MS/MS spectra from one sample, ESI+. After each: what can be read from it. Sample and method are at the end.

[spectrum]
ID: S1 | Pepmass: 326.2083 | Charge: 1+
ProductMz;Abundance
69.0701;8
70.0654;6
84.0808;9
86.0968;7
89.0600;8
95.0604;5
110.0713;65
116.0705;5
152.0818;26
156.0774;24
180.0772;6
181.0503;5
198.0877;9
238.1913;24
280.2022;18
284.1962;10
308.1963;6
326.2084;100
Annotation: C16H28N3O4+; most likely C16H27N3O4 as [M+H]+. No structure assigned. It comes off at 2.2 min.
Annotated peaks: m/z 69.0701 C5H9+ | m/z 70.0654 C4H8N+ | m/z 84.0808 C5H10N+ | m/z 86.0968 C5H12N+ | m/z 95.0604 C5H7N2+ | m/z 110.0713 C5H8N3+ | m/z 116.0705 C5H10NO2+ | m/z 152.0818 C7H10N3O+ loss of C9H18O3 | m/z 156.0774 C6H10N3O2+ loss of C10H18O2 | m/z 180.0772 C8H10N3O2+ loss of C8H18O2 | m/z 181.0503 C9H9O4+ loss of C7H19N3 | m/z 198.0877 C8H12N3O3+ loss of C8H16O | m/z 238.1913 C13H24N3O+ loss of C3H4O3 | m/z 280.2022 C15H26N3O2+ loss of CH2O2 | m/z 284.1962 C14H26N3O3+ loss of C2H2O | m/z 308.1963 C16H26N3O3+ loss of H2O | m/z 326.2084 C16H28N3O4+ (precursor)

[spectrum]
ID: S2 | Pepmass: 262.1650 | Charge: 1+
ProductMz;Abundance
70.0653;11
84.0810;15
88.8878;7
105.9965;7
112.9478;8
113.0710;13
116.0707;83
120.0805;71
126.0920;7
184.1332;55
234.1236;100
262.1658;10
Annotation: C12H24NO5+; most likely C12H23NO5 as [M+H]+. No structure assigned. This scan alone may not settle the call. It comes off at 2.2 min.
Annotated peaks: m/z 70.0653 C4H8N+ loss of C8H16O5 | m/z 84.0810 C5H10N+ loss of C7H14O5 | m/z 116.0707 C5H10NO2+ loss of C7H14O3 | m/z 120.0805 C8H10N+ loss of C4H14O5 | m/z 126.0920 C7H12NO+ loss of C5H12O4 | m/z 184.1332 C10H18NO2+ loss of C2H6O3 | m/z 262.1658 C12H24NO5+ (precursor)

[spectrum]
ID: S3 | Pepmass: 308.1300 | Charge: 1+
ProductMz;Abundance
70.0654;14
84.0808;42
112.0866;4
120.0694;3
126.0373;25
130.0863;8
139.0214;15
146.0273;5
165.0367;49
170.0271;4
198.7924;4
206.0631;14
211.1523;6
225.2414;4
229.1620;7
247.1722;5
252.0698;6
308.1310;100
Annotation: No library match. Candidate ion formulas, none certain: C16H22NO3S+, score 0.39. Fragments with one fitting formula: 130.0863 C6H12NO2+, 84.0808 C5H10N+, 70.0654 C4H8N+. It comes off at 2.3 min.

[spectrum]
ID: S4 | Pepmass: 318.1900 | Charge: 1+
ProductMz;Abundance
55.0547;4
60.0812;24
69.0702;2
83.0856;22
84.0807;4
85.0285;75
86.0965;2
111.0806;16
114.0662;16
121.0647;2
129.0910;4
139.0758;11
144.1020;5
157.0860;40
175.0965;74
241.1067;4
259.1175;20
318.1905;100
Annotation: Tentatively the lipid CAR 8:1;O2 (C15H27NO6, [M+H]+). It comes off at 2.3 min.
Annotated peaks: m/z 55.0547 C4H7+ | m/z 60.0812 C3H10N+ | m/z 83.0856 C6H11+ | m/z 84.0807 C5H10N+ | m/z 85.0285 C4H5O2+ | m/z 111.0806 C7H11O+ | m/z 129.0910 C7H13O2+ loss of C8H15NO4 | m/z 139.0758 C8H11O2+ loss of C7H17NO4 | m/z 144.1020 C7H14NO2+ loss of C8H14O4 | m/z 157.0860 C8H13O3+ loss of C7H15NO3 | m/z 175.0965 C8H15O4+ loss of C7H13NO2 | m/z 241.1067 C12H17O5+ loss of C3H11NO | m/z 259.1175 C12H19O6+ loss of C3H9N | m/z 318.1905 C15H28NO6+ (precursor)

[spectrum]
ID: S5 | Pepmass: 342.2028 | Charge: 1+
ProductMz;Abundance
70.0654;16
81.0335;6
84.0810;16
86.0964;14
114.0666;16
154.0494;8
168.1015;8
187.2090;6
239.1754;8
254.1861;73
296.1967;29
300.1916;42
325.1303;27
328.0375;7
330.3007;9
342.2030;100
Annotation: Tentative composition C16H28N3O5+. This spectrum alone may not be enough to confirm it. It comes off at 2.4 min.
Annotated peaks: m/z 70.0654 C4H8N+ | m/z 81.0335 C5H5O+ | m/z 84.0810 C5H10N+ | m/z 86.0964 C5H12N+ | m/z 114.0666 C4H8N3O+ | m/z 154.0494 C7H8NO3+ loss of C9H20N2O2 | m/z 168.1015 C9H14NO2+ loss of C7H14N2O3 | m/z 239.1754 C13H23N2O2+ loss of C3H5NO3 | m/z 254.1861 C13H24N3O2+ loss of C3H4O3 | m/z 296.1967 C15H26N3O3+ loss of CH2O2 | m/z 300.1916 C14H26N3O4+ loss of C2H2O | m/z 342.2030 C16H28N3O5+ (precursor)

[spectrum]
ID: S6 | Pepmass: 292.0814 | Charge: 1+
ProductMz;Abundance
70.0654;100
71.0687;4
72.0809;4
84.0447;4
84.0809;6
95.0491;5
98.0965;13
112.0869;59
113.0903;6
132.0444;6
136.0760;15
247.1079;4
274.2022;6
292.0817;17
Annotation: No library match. No formula scored well. Fragments with one fitting formula: 136.0760 C8H10NO+, 112.0869 C5H10N3+, 84.0809 C5H10N+, 70.0654 C4H8N+. It comes off at 2.4 min.

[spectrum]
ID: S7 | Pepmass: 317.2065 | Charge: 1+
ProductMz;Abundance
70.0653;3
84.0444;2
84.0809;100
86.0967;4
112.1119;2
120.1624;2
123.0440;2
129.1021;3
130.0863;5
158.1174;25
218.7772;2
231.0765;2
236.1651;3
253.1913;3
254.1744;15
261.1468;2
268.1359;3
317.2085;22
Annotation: Tentative composition C15H29N2O5+. It comes off at 2.4 min.
Annotated peaks: m/z 84.0809 C5H10N+ | m/z 130.0863 C6H12NO2+ loss of C9H17NO3 | m/z 158.1174 C8H16NO2+ loss of C7H13NO3 | m/z 254.1744 C14H24NO3+ loss of CH5NO2 | m/z 317.2085 C15H29N2O5+ (precursor)
Structure candidates for C15H28N2O5 [M+H]+, most likely first: 9-[[(5S)-5-amino-5-carboxypentyl]amino]-9-oxononanoic acid, NC(CCCCNC(=O)CCCCCCCC(=O)O)C(=O)O, p=30% | 9-[[(1S)-5-amino-1-carboxypentyl]amino]-9-oxononanoic acid, NCCCCC(NC(=O)CCCCCCCC(=O)O)C(=O)O (in silico), p=6% | other, p=64%

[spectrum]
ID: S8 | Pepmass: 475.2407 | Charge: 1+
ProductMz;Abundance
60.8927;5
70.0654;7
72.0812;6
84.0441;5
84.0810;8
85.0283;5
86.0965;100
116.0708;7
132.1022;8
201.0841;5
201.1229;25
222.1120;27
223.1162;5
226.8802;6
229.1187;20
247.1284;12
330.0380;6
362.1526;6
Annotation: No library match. No formula scored well. Fragments with one fitting formula: 132.1022 C6H14NO2+, 116.0708 C5H10NO2+, 86.0965 C5H12N+, 84.0810 C5H10N+, 84.0441 C4H6NO+, 72.0812 C4H10N+, 70.0654 C4H8N+. It comes off at 2.5 min.

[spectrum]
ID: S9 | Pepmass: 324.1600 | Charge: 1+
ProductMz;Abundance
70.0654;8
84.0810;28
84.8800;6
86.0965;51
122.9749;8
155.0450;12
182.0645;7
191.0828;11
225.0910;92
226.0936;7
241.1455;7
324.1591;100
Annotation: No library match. Candidate ion formulas, none certain: C20H22NO3+, score 0.32. Fragments with one fitting formula: 86.0965 C5H12N+, 84.0810 C5H10N+, 70.0654 C4H8N+. It comes off at 2.5 min.

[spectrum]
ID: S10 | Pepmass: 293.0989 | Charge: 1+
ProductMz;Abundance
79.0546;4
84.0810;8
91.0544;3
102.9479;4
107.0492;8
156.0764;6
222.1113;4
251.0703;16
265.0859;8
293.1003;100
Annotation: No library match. No formula scored well. Fragments with one fitting formula: 156.0764 C6H10N3O2+, 107.0492 C7H7O+, 91.0544 C7H7+, 84.0810 C5H10N+, 79.0546 C6H7+. It comes off at 2.5 min.

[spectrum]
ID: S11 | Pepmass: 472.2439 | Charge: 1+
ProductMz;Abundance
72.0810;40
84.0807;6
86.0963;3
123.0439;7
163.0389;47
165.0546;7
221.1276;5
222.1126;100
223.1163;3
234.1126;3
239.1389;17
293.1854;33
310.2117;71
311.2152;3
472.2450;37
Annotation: Tentatively O=C(C=Cc1ccc(O)c(O)c1)NCCCCNCCCNC(=O)CCc1ccc(O)c(O)c1 (C25H33N3O6, [M+H]+). Likely class: Phenols. It comes off at 2.5 min.
Annotated peaks: m/z 72.0810 C4H10N+ | m/z 84.0807 C5H10N+ | m/z 123.0439 C7H7O2+ | m/z 163.0389 C9H7O3+ | m/z 165.0546 C9H9O3+ | m/z 221.1276 C12H17N2O2+ | m/z 222.1126 C12H16NO3+ | m/z 239.1389 C12H19N2O3+ | m/z 293.1854 C16H25N2O3+ loss of C9H9NO3 | m/z 310.2117 C16H28N3O3+ loss of C9H6O3 | m/z 472.2450 C25H34N3O6+ (precursor)
Structure candidates for C25H33N3O6 [M+H]+, most likely first: O=C(C=Cc1ccc(O)c(O)c1)NCCCCNCCCNC(=O)CCc1ccc(O)c(O)c1, p=61% | NCCCCN(CCCNC(=O)CCc1ccc(O)c(O)c1)C(=O)C=Cc1ccc(O)c(O)c1 (in silico), p=3% | other, p=36%

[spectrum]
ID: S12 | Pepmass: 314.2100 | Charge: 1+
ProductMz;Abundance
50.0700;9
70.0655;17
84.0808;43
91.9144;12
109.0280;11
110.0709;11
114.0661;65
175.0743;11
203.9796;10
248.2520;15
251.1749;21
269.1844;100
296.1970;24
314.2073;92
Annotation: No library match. No formula scored well. Fragments with one fitting formula: 114.0661 C4H8N3O+, 110.0709 C5H8N3+, 84.0808 C5H10N+, 70.0655 C4H8N+. It comes off at 2.5 min.

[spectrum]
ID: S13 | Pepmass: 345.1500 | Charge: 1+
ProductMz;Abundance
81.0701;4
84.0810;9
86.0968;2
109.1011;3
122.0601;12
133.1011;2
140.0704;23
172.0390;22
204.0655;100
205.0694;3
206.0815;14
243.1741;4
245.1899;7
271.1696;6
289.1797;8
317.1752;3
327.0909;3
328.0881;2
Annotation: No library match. No formula scored well. Fragments with one fitting formula: 140.0704 C7H10NO2+, 122.0601 C7H8NO+, 84.0810 C5H10N+. It comes off at 2.6 min.

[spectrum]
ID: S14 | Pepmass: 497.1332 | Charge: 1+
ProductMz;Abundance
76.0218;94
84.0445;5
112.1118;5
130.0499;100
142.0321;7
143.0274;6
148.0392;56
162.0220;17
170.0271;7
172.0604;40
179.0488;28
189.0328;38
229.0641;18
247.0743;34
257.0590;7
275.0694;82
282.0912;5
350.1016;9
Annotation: C20H25N4O9S+; most likely C20H24N4O9S as [M+H]+. No structure assigned. It comes off at 2.7 min.
Annotated peaks: m/z 76.0218 C2H6NS+ | m/z 84.0445 C4H6NO+ | m/z 112.1118 C7H14N+ | m/z 130.0499 C5H8NO3+ | m/z 142.0321 C6H8NOS+ | m/z 143.0274 C5H7N2OS+ | m/z 148.0392 C8H6NO2+ | m/z 162.0220 C5H8NO3S+ | m/z 170.0271 C7H8NO2S+ | m/z 172.0604 C7H10NO4+ | m/z 247.0743 C9H15N2O4S+ | m/z 282.0912 C12H16N3O3S+ | m/z 350.1016 C12H20N3O7S+ loss of C8H5NO2

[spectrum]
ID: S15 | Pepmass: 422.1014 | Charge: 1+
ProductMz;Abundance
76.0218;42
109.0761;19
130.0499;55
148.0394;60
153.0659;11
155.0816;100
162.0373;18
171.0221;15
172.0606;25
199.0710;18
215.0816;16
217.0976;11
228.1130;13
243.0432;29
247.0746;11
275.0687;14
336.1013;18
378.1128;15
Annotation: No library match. Candidate ion formulas, none certain: C18H20N3O7S+, score 0.83. If right, neutral C18H19N3O7S, [M+H]+. Under C18H20N3O7S+: assigned ions: 378.1128 C17H20N3O5S+, 336.1013 C15H18N3O4S+, 228.1130 C13H14N3O+, 217.0976 C12H13N2O2+, 215.0816 C12H11N2O2+, 199.0710 C8H11N2O4+, 172.0606 C7H10NO4+, 162.0373 C9H8NS+, 155.0816 C7H11N2O2+, 153.0659 C7H9N2O2+, 148.0394 C8H6NO2+, 130.0499 C5H8NO3+, 109.0761 C6H9N2+, 76.0218 C2H6NS+. Precursor loses CO2 to 378.1128, C3H2O3 to 336.1013. It comes off at 2.7 min.

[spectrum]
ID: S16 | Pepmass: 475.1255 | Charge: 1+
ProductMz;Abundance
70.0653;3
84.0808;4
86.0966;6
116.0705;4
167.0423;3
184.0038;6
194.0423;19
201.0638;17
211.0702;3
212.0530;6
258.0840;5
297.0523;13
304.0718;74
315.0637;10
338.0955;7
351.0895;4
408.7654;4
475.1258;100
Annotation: Tentative composition C19H24N4NaO7S+. This ion alone may not settle the call. It comes off at 2.7 min.
Annotated peaks: m/z 70.0653 C4H8N+ | m/z 84.0808 C5H10N+ | m/z 86.0966 C5H12N+ | m/z 116.0705 C5H10NO2+ | m/z 167.0423 C5H8N2NaO3+ | m/z 194.0423 C7H9NNaO4+ | m/z 201.0638 C9H10N2NaO2+ | m/z 258.0840 C11H13N3NaO3+ | m/z 475.1258 C19H24N4NaO7S+ (precursor)

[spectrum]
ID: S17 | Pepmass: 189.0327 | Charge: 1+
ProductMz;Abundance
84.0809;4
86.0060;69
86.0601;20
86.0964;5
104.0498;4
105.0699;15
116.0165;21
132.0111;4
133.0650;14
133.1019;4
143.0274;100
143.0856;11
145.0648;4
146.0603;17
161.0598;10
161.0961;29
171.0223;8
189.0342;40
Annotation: Tentative composition C6H9N2O3S+. It comes off at 2.7 min.
Annotated peaks: m/z 86.0060 C3H4NS+ loss of C3H5NO3 | m/z 86.0601 C4H8NO+ loss of C2HNO2S | m/z 116.0165 C4H6NOS+ loss of C2H3NO2 | m/z 132.0111 C4H6NO2S+ loss of C2H3NO | m/z 143.0274 C5H7N2OS+ loss of CH2O2 | m/z 171.0223 C6H7N2O2S+ loss of H2O | m/z 189.0342 C6H9N2O3S+ (precursor)
Structure candidates for C6H8N2O3S [M+H]+, most likely first: O=C(O)CNC(=O)C1CSC=N1 (in silico), p=15% | 2-[[2-(cyanomethylsulfanyl)acetyl]amino]acetic acid, N#CCSCC(=O)NCC(=O)O, p=6% | other, p=79%

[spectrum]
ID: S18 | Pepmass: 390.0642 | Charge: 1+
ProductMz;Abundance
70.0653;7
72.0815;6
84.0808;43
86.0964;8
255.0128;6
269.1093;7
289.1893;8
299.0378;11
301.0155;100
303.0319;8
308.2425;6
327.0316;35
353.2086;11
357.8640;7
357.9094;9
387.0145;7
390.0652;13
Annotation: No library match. Candidate ion formulas, none certain: C18H16NO7S+, score 0.79. If right, neutral C18H15NO7S, [M+H]+. Under C18H16NO7S+: peaks explained: 327.0316 C17H11O5S+, 303.0319 C15H11O5S+, 301.0155 C15H9O5S+, 299.0378 C16H11O4S+, 70.0653 C4H8N+. It comes off at 2.7 min.

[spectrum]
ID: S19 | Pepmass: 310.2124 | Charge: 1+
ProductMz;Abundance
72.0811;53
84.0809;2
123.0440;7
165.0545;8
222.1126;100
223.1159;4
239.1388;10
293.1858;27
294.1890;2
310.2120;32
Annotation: Tentatively NCCCCNCCCNC(=O)CCc1ccc(O)c(O)c1 (C16H27N3O3, [M+H]+). It comes off at 2.7 min.
Annotated peaks: m/z 72.0811 C4H10N+ | m/z 123.0440 C7H7O2+ loss of C9H21N3O | m/z 165.0545 C9H9O3+ loss of C7H19N3 | m/z 222.1126 C12H16NO3+ loss of C4H12N2 | m/z 239.1388 C12H19N2O3+ loss of C4H9N | m/z 293.1858 C16H25N2O3+ loss of NH3 | m/z 310.2120 C16H28N3O3+ (precursor)
Structure candidates for C16H27N3O3 [M+H]+, most likely first: NCCCCNCCCNC(=O)CCc1ccc(O)c(O)c1, p=55% | NCCCNCCCCNC(=O)CCc1ccc(O)c(O)c1, p=27% | other, p=18%

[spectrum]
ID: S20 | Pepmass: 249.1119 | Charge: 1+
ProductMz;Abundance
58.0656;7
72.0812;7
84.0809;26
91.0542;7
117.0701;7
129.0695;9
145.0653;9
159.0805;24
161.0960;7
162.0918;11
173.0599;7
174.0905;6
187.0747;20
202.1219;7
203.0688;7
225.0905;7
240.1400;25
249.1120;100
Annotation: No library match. No formula scored well. Precursor loses C5H8O4 to 117.0701. Fragments with one fitting formula: 129.0695 C10H9+, 117.0701 C9H9+, 91.0542 C7H7+, 84.0809 C5H10N+, 72.0812 C4H10N+, 58.0656 C3H8N+. It comes off at 2.7 min.

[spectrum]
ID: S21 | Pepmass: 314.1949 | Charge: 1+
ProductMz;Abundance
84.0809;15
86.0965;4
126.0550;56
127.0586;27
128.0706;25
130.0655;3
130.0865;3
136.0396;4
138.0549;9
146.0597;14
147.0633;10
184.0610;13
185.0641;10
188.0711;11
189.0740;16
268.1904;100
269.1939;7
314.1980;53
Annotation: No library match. Candidate ion formulas, none certain: C16H28NO5+, score 0.45. Precursor loses CH2O2 to 268.1904. Fragments with one fitting formula: 138.0549 C7H8NO2+, 128.0706 C6H10NO2+, 126.0550 C6H8NO2+, 84.0809 C5H10N+. It comes off at 2.7 min.

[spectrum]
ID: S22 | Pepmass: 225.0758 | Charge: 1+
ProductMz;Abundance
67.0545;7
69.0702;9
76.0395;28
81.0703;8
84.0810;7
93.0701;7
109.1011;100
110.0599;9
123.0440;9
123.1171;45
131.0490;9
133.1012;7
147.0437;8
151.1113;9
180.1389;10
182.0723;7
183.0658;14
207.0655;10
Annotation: Tentative composition C11H13O5+. This scan alone may not settle the call. It comes off at 2.8 min.
Annotated peaks: m/z 67.0545 C5H7+ loss of C6H6O5 | m/z 69.0702 C5H9+ loss of C6H4O5 | m/z 81.0703 C6H9+ loss of C5H4O5 | m/z 93.0701 C7H9+ loss of C4H4O5 | m/z 109.1011 C8H13+ loss of C3O5 | m/z 123.0440 C7H7O2+ loss of C4H6O3 | m/z 131.0490 C9H7O+ loss of C2H6O4 | m/z 147.0437 C9H7O2+ loss of C2H6O3 | m/z 183.0658 C9H11O4+ loss of C2H2O | m/z 207.0655 C11H11O4+ loss of H2O

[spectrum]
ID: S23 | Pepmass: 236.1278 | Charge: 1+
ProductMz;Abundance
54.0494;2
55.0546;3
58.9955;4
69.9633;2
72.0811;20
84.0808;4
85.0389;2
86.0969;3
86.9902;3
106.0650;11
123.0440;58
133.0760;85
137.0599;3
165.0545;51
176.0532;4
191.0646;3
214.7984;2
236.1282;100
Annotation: C13H18NO3+; most likely C13H17NO3 as [M+H]+. No structure assigned. This scan alone may not settle the call. It comes off at 2.8 min.
Annotated peaks: m/z 72.0811 C4H10N+ loss of C9H8O3 | m/z 84.0808 C5H10N+ loss of C8H8O3 | m/z 106.0650 C7H8N+ loss of C6H10O3 | m/z 123.0440 C7H7O2+ loss of C6H11NO | m/z 165.0545 C9H9O3+ loss of C4H9N | m/z 236.1282 C13H18NO3+ (precursor)
Structure candidates for C13H17NO3 [M+H]+, most likely first: 3-(3,4-dihydroxyphenyl)-1-pyrrolidin-1-ylpropan-1-one, O=C(CCc1ccc(O)c(O)c1)N1CCCC1, p=15% | 3-(4-hydroxyphenyl)-2-pyrrolidin-1-ylpropanoic acid, O=C(O)C(Cc1ccc(O)cc1)N1CCCC1, p=4% | other, p=81%

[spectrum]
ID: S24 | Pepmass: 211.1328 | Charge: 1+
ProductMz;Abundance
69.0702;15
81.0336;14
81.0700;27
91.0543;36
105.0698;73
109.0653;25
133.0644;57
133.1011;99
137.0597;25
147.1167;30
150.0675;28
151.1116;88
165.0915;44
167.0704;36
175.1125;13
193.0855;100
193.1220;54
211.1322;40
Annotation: Composition C12H19O3+; not identified further. It comes off at 2.8 min.
Annotated peaks: m/z 69.0702 C5H9+ loss of C7H10O3 | m/z 81.0336 C5H5O+ loss of C7H14O2 | m/z 81.0700 C6H9+ loss of C6H10O3 | m/z 91.0543 C7H7+ loss of C5H12O3 | m/z 105.0698 C8H9+ loss of C4H10O3 | m/z 109.0653 C7H9O+ loss of C5H10O2 | m/z 133.0644 C9H9O+ loss of C3H10O2 | m/z 133.1011 C10H13+ loss of C2H6O3 | m/z 137.0597 C8H9O2+ loss of C4H10O | m/z 147.1167 C11H15+ loss of CH2O2 + H2O | m/z 150.0675 C9H10O2+• | m/z 151.1116 C10H15O+ loss of C2H4O2 | m/z 165.0915 C10H13O2+ loss of C2H6O | m/z 167.0704 C9H11O3+ loss of C3H8 | m/z 175.1125 C12H15O+ loss of 2 H2O | m/z 193.1220 C12H17O2+ loss of H2O | m/z 211.1322 C12H19O3+ (precursor)

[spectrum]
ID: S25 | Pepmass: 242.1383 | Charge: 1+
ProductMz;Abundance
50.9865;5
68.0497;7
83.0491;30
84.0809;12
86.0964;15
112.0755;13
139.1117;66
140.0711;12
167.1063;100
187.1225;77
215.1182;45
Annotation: C12H20NO4+; most likely C12H19NO4 as [M+H]+. No structure assigned. It comes off at 2.8 min.
Annotated peaks: m/z 68.0497 C4H6N+ loss of C8H14O4 | m/z 83.0491 C5H7O+ loss of C7H13NO3 | m/z 84.0809 C5H10N+ loss of C7H10O4 | m/z 86.0964 C5H12N+ loss of C7H8O4 | m/z 112.0755 C6H10NO+ loss of C6H10O3 | m/z 139.1117 C9H15O+ loss of C3H5NO3 | m/z 140.0711 C7H10NO2+ loss of C5H10O2 | m/z 167.1063 C10H15O2+ loss of C2H5NO2

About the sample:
Species: Mus musculus
Mass spectrometer: Q Exactive
Treatment: vehicle (borate-buffered saline)
Time: day 62
Strain: C57BL/6N
Method: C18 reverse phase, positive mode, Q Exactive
Social defeat: SD
Setting: normal light:dark cycle
Material: feces
Latitude and longitude as deposited: 40.10 N, 107.25 W
Title: ONR Primary - Stool
Tags: GNPS, stool, sleep, metabolomics
MassIVE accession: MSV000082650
